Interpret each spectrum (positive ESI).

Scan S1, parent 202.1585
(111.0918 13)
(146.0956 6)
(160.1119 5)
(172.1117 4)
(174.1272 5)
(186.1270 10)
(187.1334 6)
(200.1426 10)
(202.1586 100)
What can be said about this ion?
Precursor loses C2H4 to 174.1272, C3H6 to 160.1119, C4H8 to 146.0956. C14H20N+; most likely C14H19N as [M+H]+. No structure assigned. Estimated probability 0.84. Elutes at 264 s.
Possible structures for C14H19N [M+H]+ (probability): 6-methyl-1,2,3,4,7,8,9,10-octahydrophenanthridine, Cc1nc2c(c3c1CCCC3)CCCC2 (0.14); CC1CCCc2cc3c(nc21)CCCC3 (in silico) (0.04); none of these (0.82)

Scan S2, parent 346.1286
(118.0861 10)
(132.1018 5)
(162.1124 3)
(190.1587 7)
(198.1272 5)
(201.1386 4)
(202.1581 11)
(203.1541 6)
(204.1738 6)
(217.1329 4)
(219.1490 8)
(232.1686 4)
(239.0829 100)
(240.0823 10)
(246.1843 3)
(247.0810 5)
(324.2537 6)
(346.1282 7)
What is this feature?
Fragments with one fitting formula: 132.1018 C6H14NO2+, 118.0861 C5H12NO2+. No formula scored well. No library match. Elutes at 270 s.

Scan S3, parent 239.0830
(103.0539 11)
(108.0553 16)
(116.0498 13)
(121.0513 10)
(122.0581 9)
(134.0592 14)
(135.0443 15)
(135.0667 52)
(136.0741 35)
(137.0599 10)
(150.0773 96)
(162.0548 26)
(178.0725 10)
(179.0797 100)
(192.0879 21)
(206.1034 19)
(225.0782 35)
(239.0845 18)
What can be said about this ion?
Fragments with one fitting formula: 116.0498 C8H6N+, 103.0539 C8H7+. Tentative formulas, best first: C11H15N2O2S+ 0.19. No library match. Elutes at 210 s.

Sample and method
Organism: Discodermia (sponge)
Preparation in this study: Freeze-dried sponge tissue extracted in dichloromethane-methanol 1:1, resuspended in methanol; C18 reversed-phase UPLC, Bruker ImpactII Qq-TOF, positive ESI, data-dependent MS/MS.
Method: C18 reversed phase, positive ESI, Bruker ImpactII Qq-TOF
Setting: Solomon Islands
Material: frozen sponge tissue
Extract: dichloromethane-methanol (1:1)
Title: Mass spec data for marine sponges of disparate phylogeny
